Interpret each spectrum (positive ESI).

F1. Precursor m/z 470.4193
244.261 100 [C15H34NO+] / 226.252 71 [C15H32N+] / 396.344 34 [C24H46NO3+] / 125.096 19 [C8H13O+] / 254.287 18 / 245.264 16 / 227.254 15 / 151.148 14 [C11H19+] / 271.199 14 / 125.133 13 / 153.090 13 [C9H13O2+] / 468.364 12 / 237.123 12 / 246.269 12 / 255.291 12 / 107.085 11 [C8H11+] / 452.412 11 / 468.433 11
Identity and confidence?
Best ion formula, uncertain: C28H56NO4+. tR 542 s.

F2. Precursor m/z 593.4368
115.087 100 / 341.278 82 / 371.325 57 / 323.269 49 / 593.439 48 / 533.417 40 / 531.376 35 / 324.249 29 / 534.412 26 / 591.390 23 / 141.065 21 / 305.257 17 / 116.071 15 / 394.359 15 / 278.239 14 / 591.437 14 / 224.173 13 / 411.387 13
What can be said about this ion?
Neutral losses: C2H4O2 to 533.417. Low-mass fragments fit 141.065 C6H9N2O2+, 116.071 C5H10NO2+, 115.087 C5H11N2O+. tR 548 s.

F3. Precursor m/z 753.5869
184.072 100 [C5H15NO4P+] / 694.517 22 [C40H73NO6P+] / 753.587 17 [precursor] / 146.982 14 / 697.473 13 / 695.513 10 [C39H72N2O6P+] / 164.009 9 [C4H7NO4P+] / 571.528 9 / 186.076 8 / 185.073 8 / 361.279 6 / 150.099 6 / 611.533 6 / 617.503 6 / 123.080 6 [C8H11O+] / 185.129 5 / 307.191 5 / 269.225 5 [C20H29+]
Best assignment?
Ion C43H82N2O6P+, likely [M+H]+ of C43H81N2O6P; structure open. tR 550 s.

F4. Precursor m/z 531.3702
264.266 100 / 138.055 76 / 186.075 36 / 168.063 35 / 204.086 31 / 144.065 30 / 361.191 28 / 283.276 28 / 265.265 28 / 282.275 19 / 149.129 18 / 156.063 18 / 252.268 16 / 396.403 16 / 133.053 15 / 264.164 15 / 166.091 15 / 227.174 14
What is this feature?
Low-mass fragments fit 144.065 C6H10NO3+. tR 557 s.

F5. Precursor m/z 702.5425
339.288 100 [C21H39O3+] / 561.523 22 [C37H69O3+] / 643.294 22 / 340.287 22 / 184.072 18 [C5H15NO4P+] / 644.301 16 / 645.445 10 / 185.074 10 / 364.260 10 / 266.278 10 / 135.118 9 / 266.151 9 / 313.275 8 / 294.281 8 / 125.093 8 / 605.554 8 / 198.192 7 / 97.063 7 [C6H9O+]
Best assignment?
Best ion formula, uncertain: C39H77NO7P+. tR 558 s.

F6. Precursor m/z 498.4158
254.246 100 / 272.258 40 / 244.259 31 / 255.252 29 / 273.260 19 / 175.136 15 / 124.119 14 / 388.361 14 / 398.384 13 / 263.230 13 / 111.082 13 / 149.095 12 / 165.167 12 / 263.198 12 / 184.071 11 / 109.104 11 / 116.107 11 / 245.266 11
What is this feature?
Low-mass fragments fit 116.107 C6H14NO+. tR 563 s.

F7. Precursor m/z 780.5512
184.072 100 [C5H15NO4P+] / 780.545 40 [precursor] / 721.484 21 / 722.543 15 [C42H77NO6P+] / 723.490 14 [C41H72O8P+] / 146.981 12 / 597.487 12 [C39H65O4+] / 725.509 10 [C41H74O8P+] / 413.267 9 / 599.500 9 [C39H67O4+] / 575.505 9 / 724.543 9 / 724.499 8 / 149.144 8 / 361.281 7 / 396.426 7 / 610.396 7 / 448.396 7 [C25H54NO5+]
Which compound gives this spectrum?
Ion C44H79NO8P+, likely [M+H]+ of C44H78NO8P; structure open. Likely class: Glycerophospholipids. tR 567 s.

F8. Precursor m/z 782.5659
184.072 100 [C5H15NO4P+] / 146.981 20 / 782.560 16 [precursor] / 780.544 13 / 600.501 10 / 361.266 10 / 337.272 10 [C21H37O3+] / 599.492 8 / 721.477 8 / 597.491 8 / 723.455 6 / 724.521 6 [C41H75NO7P+] / 165.098 5 / 123.120 5 / 185.077 5 / 641.595 5 / 689.489 5 [C41H70O6P+] / 255.243 5
What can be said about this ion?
Probably PC 36:4, C44H80NO8P, as [M+H]+. tR 576 s.

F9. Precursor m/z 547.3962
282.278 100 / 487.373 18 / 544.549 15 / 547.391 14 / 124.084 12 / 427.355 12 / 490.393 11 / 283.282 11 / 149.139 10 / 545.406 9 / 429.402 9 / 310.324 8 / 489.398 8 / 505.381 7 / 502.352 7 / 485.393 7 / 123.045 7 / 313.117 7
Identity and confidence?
Low-mass fragments fit 149.139 C5H17N4O+. tR 590 s.

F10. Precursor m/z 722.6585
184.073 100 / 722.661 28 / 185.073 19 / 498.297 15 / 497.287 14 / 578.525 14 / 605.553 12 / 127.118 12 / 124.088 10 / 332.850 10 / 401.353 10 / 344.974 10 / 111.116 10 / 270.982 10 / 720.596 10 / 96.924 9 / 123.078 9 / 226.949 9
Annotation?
Low-mass fragments fit 111.116 C8H15+. tR 624 s.

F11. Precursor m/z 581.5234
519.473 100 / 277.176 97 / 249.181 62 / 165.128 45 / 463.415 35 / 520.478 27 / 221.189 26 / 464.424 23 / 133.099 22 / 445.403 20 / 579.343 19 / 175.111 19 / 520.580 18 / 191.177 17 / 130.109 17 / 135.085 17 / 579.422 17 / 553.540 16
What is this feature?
Low-mass fragments fit 165.128 C11H17O+. tR 627 s.

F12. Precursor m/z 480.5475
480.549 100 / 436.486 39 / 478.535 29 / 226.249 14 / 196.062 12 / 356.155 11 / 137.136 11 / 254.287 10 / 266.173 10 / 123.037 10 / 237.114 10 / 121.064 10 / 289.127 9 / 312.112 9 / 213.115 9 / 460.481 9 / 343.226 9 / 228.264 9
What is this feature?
Best ion formula, uncertain: C33H70N+. tR 628 s.

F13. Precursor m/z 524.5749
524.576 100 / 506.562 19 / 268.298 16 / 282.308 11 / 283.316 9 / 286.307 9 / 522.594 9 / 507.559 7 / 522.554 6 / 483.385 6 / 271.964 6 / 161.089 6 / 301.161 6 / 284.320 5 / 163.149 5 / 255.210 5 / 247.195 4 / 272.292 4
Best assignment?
Best ion formula, uncertain: C35H74NO+. tR 641 s.

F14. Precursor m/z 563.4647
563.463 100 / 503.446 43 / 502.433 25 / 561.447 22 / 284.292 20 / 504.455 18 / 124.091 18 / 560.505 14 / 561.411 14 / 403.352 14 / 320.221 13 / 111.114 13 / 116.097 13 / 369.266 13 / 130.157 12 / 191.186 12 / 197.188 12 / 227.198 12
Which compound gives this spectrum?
Neutral losses: C2H4O2 to 503.446. tR 649 s.

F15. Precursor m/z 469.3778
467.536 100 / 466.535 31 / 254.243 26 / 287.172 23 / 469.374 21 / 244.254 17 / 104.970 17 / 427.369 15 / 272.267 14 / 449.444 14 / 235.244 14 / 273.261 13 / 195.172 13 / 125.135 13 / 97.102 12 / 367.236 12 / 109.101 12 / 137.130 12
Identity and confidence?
Neutral losses: C2H2O to 427.369. Low-mass fragments fit 109.101 C8H13+. tR 651 s.

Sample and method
Source: Homo sapiens
Mass spectrometer: maXis
Sample metadata: treatment: culture in medium at set pH; clinical group: cystic fibrosis; dose: pH 6.5; material: cystic fibrosis sputum
Dataset: WinCF pH Experiment Dec 2015
Tags: Cystic Fibrosis
Accession: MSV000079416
